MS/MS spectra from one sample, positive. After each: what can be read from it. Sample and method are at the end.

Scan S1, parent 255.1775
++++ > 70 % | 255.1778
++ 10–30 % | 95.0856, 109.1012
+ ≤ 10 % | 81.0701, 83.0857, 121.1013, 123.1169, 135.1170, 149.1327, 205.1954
Tentative composition C15H27OS+. Estimated probability 0.76. tR 238 s.
Fragment ions: 81.0701 C6H9+; 83.0857 C6H11+; 95.0856 C7H11+; 109.1012 C8H13+; 121.1013 C9H13+; 123.1169 C9H15+; 135.1170 C10H15+; 149.1327 C11H17+; 205.1954 C15H25+ (loss of H2OS); 255.1778 C15H27OS+ precursor

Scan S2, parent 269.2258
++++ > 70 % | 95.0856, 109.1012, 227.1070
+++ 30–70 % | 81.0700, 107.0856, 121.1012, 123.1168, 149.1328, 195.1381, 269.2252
Tentative composition C20H29+. Estimated probability 0.85. tR 240 s.
Fragment ions: 81.0700 C6H9+; 95.0856 C7H11+; 107.0856 C8H11+; 109.1012 C8H13+; 121.1012 C9H13+; 123.1168 C9H15+; 149.1328 C11H17+; 269.2252 C20H29+ precursor

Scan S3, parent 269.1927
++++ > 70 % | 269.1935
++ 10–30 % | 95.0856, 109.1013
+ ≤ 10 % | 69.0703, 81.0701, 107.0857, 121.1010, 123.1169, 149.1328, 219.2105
Small ions: 149.1328 C11H17+, 123.1169 C9H15+, 121.1010 C9H13+, 109.1013 C8H13+, 107.0857 C8H11+, 95.0856 C7H11+, 81.0701 C6H9+, 69.0703 C5H9+. Candidate ion formulas, none certain: C16H29OS+ (92% of fragment height). tR 244 s.

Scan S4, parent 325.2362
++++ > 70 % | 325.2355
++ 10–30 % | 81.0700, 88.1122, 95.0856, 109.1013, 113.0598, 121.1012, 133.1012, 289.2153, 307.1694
Ion formula C19H33O4+; adduct and structure open. Estimated probability 0.98. tR 246 s.
Fragment ions: 81.0700 C6H9+; 95.0856 C7H11+; 109.1013 C8H13+; 113.0598 C6H9O2+; 121.1012 C9H13+; 133.1012 C10H13+; 289.2153 C19H29O2+ (loss of 2 H2O); 325.2355 C19H33O4+ precursor

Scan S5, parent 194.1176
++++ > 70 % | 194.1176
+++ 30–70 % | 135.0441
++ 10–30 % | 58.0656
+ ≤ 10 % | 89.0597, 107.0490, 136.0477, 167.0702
C11H16NO2+; most likely C11H16NO2 as [M]+. No structure assigned. Estimated probability 0.88. tR 249 s.
Ranked candidates for C11H16NO2 [M]+: (4-carboxyphenyl)methyl-trimethylazanium, C[N+](C)(C)Cc1ccc(C(=O)O)cc1 (0.57); (3-carboxyphenyl)methyl-trimethylazanium, C[N+](C)(C)Cc1cccc(C(=O)O)c1 (0.06); something else (0.37)
Fragment ions: 58.0656 C3H8N+; 107.0490 C7H7O+ (loss of C4H9NO); 135.0441 C8H7O2+ (loss of C3H9N); 194.1176 C11H16NO2+ precursor

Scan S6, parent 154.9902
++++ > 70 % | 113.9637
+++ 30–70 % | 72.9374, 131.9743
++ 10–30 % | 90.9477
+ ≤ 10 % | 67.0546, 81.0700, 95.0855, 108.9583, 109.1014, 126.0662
Reads as inorganic or metal-containing ion. Estimated probability 0.80. tR 251 s.

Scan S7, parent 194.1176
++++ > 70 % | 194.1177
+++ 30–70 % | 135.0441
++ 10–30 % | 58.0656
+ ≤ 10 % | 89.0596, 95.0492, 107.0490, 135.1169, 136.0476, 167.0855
C11H16NO2+; most likely C11H16NO2 as [M]+. No structure assigned. Estimated probability 0.88. tR 260 s.
Ranked candidates for C11H16NO2 [M]+: (4-carboxyphenyl)methyl-trimethylazanium, C[N+](C)(C)Cc1ccc(C(=O)O)cc1 (0.57); (3-carboxyphenyl)methyl-trimethylazanium, C[N+](C)(C)Cc1cccc(C(=O)O)c1 (0.06); something else (0.37)
Fragment ions: 58.0656 C3H8N+; 135.0441 C8H7O2+ (loss of C3H9N); 194.1177 C11H16NO2+ precursor

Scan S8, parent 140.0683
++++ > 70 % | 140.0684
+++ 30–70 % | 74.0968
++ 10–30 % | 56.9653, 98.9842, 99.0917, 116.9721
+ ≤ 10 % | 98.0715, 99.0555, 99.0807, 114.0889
Small ions: 99.0555 C4H7N2O+. tR 268 s.

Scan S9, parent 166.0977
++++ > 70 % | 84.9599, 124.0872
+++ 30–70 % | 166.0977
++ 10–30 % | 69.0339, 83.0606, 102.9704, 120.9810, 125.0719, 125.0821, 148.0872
Tentative composition C8H12N3O+. Estimated probability 0.68. tR 268 s.
Ranked candidates for C8H11N3O [M+H]+: N-(4,6-dimethylpyrimidin-2-yl)acetamide, CC(=O)Nc1nc(C)cc(C)n1 (0.04); 1-(4,6-dimethyl-1,3,5-triazin-2-yl)propan-2-one, CC(=O)Cc1nc(C)nc(C)n1 (0.03); N-(2,6-dimethylpyrimidin-4-yl)acetamide, CC(=O)Nc1cc(C)nc(C)n1 (in silico) (0.03); something else (0.90)
Fragment ions: 69.0339 C4H5O+ (loss of C4H7N3); 83.0606 C4H7N2+ (loss of C4H5NO); 124.0872 C6H10N3+ (loss of C2H2O); 125.0719 C6H9N2O+ (loss of C2H3N); 148.0872 C8H10N3+ (loss of H2O); 166.0977 C8H12N3O+ precursor

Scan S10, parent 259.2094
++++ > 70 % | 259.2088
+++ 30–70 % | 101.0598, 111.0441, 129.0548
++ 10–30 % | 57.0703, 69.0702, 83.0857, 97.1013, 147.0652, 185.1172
Small ions: 97.1013 C7H13+, 83.0857 C6H11+, 69.0702 C5H9+, 57.0703 C4H9+. tR 276 s.

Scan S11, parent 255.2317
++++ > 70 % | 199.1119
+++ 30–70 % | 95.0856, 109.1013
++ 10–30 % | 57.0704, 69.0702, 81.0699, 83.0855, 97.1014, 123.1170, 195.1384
C16H31O2+; most likely C16H30O2 as [M+H]+. No structure assigned. Estimated probability 0.72. tR 277 s.
Fragment ions: 57.0704 C4H9+; 69.0702 C5H9+; 81.0699 C6H9+; 83.0855 C6H11+; 95.0856 C7H11+; 97.1014 C7H13+; 109.1013 C8H13+; 123.1170 C9H15+

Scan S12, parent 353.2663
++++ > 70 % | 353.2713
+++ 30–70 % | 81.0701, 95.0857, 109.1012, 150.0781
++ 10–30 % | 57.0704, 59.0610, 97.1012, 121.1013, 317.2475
Tentative composition C21H37O4+. Estimated probability 0.58. tR 277 s.
Fragment ions: 57.0704 C4H9+; 81.0701 C6H9+; 95.0857 C7H11+; 97.1012 C7H13+; 109.1012 C8H13+; 121.1013 C9H13+; 317.2475 C21H33O2+ (loss of 2 H2O); 353.2713 C21H37O4+ precursor

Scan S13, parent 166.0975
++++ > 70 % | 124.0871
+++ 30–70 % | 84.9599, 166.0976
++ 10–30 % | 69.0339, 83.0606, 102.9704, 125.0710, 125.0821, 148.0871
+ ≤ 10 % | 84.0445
C8H12N3O+; most likely C8H11N3O as [M+H]+. No structure assigned. Estimated probability 0.78. tR 279 s.
Fragment ions: 69.0339 C4H5O+ (loss of C4H7N3); 83.0606 C4H7N2+ (loss of C4H5NO); 84.0445 C4H6NO+ (loss of C4H6N2); 124.0871 C6H10N3+ (loss of C2H2O); 125.0710 C6H9N2O+ (loss of C2H3N); 148.0871 C8H10N3+ (loss of H2O); 166.0976 C8H12N3O+ precursor

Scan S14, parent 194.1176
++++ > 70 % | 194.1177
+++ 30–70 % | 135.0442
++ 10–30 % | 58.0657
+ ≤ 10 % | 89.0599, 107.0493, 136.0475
C11H16NO2+; most likely C11H16NO2 as [M]+. No structure assigned. Estimated probability 0.88. tR 283 s.
Ranked candidates for C11H16NO2 [M]+: (4-carboxyphenyl)methyl-trimethylazanium, C[N+](C)(C)Cc1ccc(C(=O)O)cc1 (0.57); (3-carboxyphenyl)methyl-trimethylazanium, C[N+](C)(C)Cc1cccc(C(=O)O)c1 (0.06); something else (0.37)
Fragment ions: 58.0657 C3H8N+; 107.0493 C7H7O+ (loss of C4H9NO); 135.0442 C8H7O2+ (loss of C3H9N); 194.1177 C11H16NO2+ precursor

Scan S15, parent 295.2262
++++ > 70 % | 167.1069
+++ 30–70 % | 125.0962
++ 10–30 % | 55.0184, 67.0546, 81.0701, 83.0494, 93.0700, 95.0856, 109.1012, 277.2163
C18H31O3+; most likely C18H30O3 as [M+H]+. No structure assigned. Estimated probability 0.94. tR 284 s.
Fragment ions: 55.0184 C3H3O+; 67.0546 C5H7+; 81.0701 C6H9+; 83.0494 C5H7O+; 93.0700 C7H9+; 95.0856 C7H11+; 109.1012 C8H13+; 125.0962 C8H13O+; 167.1069 C10H15O2+; 277.2163 C18H29O2+ (loss of H2O)

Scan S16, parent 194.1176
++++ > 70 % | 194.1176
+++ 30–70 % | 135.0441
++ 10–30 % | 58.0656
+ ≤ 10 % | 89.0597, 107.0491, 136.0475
C11H16NO2+; most likely C11H16NO2 as [M]+. No structure assigned. Estimated probability 0.88. tR 294 s.
Ranked candidates for C11H16NO2 [M]+: (4-carboxyphenyl)methyl-trimethylazanium, C[N+](C)(C)Cc1ccc(C(=O)O)cc1 (0.57); (3-carboxyphenyl)methyl-trimethylazanium, C[N+](C)(C)Cc1cccc(C(=O)O)c1 (0.06); something else (0.37)
Fragment ions: 58.0656 C3H8N+; 107.0491 C7H7O+ (loss of C4H9NO); 135.0441 C8H7O2+ (loss of C3H9N); 194.1176 C11H16NO2+ precursor

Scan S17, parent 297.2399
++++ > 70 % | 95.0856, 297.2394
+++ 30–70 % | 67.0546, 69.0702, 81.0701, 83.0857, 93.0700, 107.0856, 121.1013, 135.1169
Small ions: 95.0856 C7H11+, 93.0700 C7H9+, 83.0857 C6H11+, 81.0701 C6H9+, 69.0702 C5H9+, 67.0546 C5H7+. tR 295 s.

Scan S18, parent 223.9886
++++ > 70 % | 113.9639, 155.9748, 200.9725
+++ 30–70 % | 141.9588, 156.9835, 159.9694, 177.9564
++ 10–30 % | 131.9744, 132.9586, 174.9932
Reads as inorganic or metal-containing ion. Estimated probability 0.80. tR 298 s.

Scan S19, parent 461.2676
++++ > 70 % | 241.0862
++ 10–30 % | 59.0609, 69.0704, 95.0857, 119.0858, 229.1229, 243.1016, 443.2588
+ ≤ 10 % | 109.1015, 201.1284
Losses from the precursor: H2O to 443.2588. Candidate ion formulas, none certain: C30H37O4+ (87% of fragment height); C22H41N2O6S+ (97% of fragment height). Assuming C30H37O4+: fragment formulas: 443.2588 C30H35O3+, 243.1016 C15H15O3+, 241.0862 C15H13O3+, 229.1229 C15H17O2+, 201.1284 C14H17O+, 119.0858 C9H11+, 109.1015 C8H13+, 95.0857 C7H11+, 69.0704 C5H9+. tR 301 s.

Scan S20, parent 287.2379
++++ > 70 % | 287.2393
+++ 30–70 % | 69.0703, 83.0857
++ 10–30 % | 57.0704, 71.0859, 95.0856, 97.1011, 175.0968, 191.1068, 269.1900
Candidate ion formulas, none certain: C20H31O+ (69% of fragment height). Assuming C20H31O+: peaks explained: 97.1011 C7H13+, 95.0856 C7H11+, 83.0857 C6H11+, 71.0859 C5H11+, 69.0703 C5H9+, 57.0704 C4H9+. tR 301 s.

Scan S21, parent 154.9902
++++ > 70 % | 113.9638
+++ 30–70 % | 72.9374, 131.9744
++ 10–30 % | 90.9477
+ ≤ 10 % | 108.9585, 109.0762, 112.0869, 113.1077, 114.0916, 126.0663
Reads as inorganic or metal-containing ion. Estimated probability 0.80. tR 302 s.

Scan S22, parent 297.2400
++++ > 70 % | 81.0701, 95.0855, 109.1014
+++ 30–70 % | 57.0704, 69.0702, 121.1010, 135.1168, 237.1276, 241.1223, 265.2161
Small ions: 95.0855 C7H11+, 81.0701 C6H9+, 69.0702 C5H9+, 57.0704 C4H9+. tR 308 s.

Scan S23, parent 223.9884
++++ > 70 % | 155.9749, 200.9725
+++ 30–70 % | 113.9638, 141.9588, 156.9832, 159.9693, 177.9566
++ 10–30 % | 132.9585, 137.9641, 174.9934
Reads as inorganic or metal-containing ion. Estimated probability 0.80. tR 311 s.

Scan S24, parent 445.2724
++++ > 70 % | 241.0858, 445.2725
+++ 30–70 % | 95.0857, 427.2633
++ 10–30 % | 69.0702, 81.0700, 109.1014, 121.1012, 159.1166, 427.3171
Tentative composition C28H38NaO3+. Another ion of the same compound would help confirm this. Estimated probability 0.53. tR 312 s.
Fragment ions: 69.0702 C5H9+; 81.0700 C6H9+; 95.0857 C7H11+; 109.1014 C8H13+; 121.1012 C9H13+; 159.1166 C12H15+; 241.0858 C15H13O3+; 427.2633 C28H36NaO2+ (loss of H2O); 445.2725 C28H38NaO3+ precursor

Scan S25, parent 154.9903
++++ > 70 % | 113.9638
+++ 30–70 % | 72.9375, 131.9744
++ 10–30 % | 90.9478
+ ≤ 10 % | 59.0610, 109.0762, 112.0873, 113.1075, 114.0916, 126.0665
Reads as inorganic or metal-containing ion. Estimated probability 0.80. tR 312 s.

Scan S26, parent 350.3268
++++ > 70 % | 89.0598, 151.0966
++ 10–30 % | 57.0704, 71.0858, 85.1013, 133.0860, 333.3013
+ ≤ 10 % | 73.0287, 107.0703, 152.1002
[M+NH4]+ of C19H40O4; a weak lead is 2-[2-(2-tridecoxyethoxy)ethoxy]ethanol, CCCCCCCCCCCCCOCCOCCOCCO or something close to it. Class: Organooxygen compounds. Estimated probability 0.58. tR 313 s.
Ranked candidates for C19H40O4 [M+NH4]+: 2-[2-(2-tridecoxyethoxy)ethoxy]ethanol, CCCCCCCCCCCCCOCCOCCOCCO (0.58); 2-[2-[2-(11-methyldodecoxy)ethoxy]ethoxy]ethanol, CC(C)CCCCCCCCCCOCCOCCOCCO (0.07); something else (0.35)
Fragment ions: 57.0704 C4H9+; 71.0858 C5H11+; 73.0287 C3H5O2+; 85.1013 C6H13+; 107.0703 C4H11O3+; 151.0966 C6H15O4+; 333.3013 C19H41O4+ (loss of NH3)

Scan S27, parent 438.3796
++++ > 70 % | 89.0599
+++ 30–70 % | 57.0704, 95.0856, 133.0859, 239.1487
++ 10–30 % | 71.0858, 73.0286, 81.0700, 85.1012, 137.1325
C23H52NO6+; most likely C23H48O6 as [M+NH4]+. No structure assigned. Class: Organooxygen compounds. This scan alone may not settle the call. Estimated probability 0.88. tR 314 s.
Ranked candidates for C23H48O6 [M+NH4]+: 2-[2-[2-[2-(2-tridecoxyethoxy)ethoxy]ethoxy]ethoxy]ethanol, CCCCCCCCCCCCCOCCOCCOCCOCCOCCO (0.29); something else (0.71)
Fragment ions: 57.0704 C4H9+; 71.0858 C5H11+; 73.0286 C3H5O2+; 81.0700 C6H9+; 85.1012 C6H13+; 95.0856 C7H11+; 137.1325 C10H17+; 239.1487 C10H23O6+

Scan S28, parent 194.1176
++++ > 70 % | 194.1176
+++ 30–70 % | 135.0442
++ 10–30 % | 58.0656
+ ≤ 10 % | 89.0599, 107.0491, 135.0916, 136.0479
C11H16NO2+; most likely C11H16NO2 as [M]+. No structure assigned. Estimated probability 0.88. tR 316 s.
Ranked candidates for C11H16NO2 [M]+: (4-carboxyphenyl)methyl-trimethylazanium, C[N+](C)(C)Cc1ccc(C(=O)O)cc1 (0.57); (3-carboxyphenyl)methyl-trimethylazanium, C[N+](C)(C)Cc1cccc(C(=O)O)c1 (0.06); something else (0.37)
Fragment ions: 58.0656 C3H8N+; 135.0442 C8H7O2+ (loss of C3H9N); 194.1176 C11H16NO2+ precursor

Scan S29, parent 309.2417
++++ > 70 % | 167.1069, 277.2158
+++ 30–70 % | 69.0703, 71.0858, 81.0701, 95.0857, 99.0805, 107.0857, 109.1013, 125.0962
A weak lead: FA 18:3;O methyl ester, C19H32O3, [M+H]+. Estimated probability 0.61. tR 318 s.
Fragment ions: 69.0703 C5H9+; 71.0858 C5H11+; 81.0701 C6H9+; 95.0857 C7H11+; 99.0805 C6H11O+; 107.0857 C8H11+; 109.1013 C8H13+; 125.0962 C8H13O+; 167.1069 C10H15O2+; 277.2158 C18H29O2+ (loss of CH4O)

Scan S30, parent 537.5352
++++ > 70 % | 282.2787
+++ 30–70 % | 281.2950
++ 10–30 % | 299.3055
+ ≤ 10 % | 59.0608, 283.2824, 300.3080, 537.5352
[M+H]+ of C34H68N2O2; a weak lead is N-[2-(hexadecanoylamino)ethyl]hexadecanamide, CCCCCCCCCCCCCCCC(=O)NCCNC(=O)CCCCCCCCCCCCCCC or something close to it. Class: Fatty Acyls. Estimated probability 0.68. tR 318 s.
Ranked candidates for C34H68N2O2 [M+H]+: N-[2-(hexadecanoylamino)ethyl]hexadecanamide, CCCCCCCCCCCCCCCC(=O)NCCNC(=O)CCCCCCCCCCCCCCC (0.68); something else (0.32)
Fragment ions: 281.2950 C18H37N2+; 282.2787 C18H36NO+; 299.3055 C18H39N2O+; 537.5352 C34H69N2O2+ precursor

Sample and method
Source given for the study: environmental samples
Acquired on: Q Exactive
Preparation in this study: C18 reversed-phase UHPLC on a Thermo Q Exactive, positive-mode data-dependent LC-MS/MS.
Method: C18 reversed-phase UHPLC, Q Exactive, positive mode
Dataset: EMP 500 Metabolomics
MassIVE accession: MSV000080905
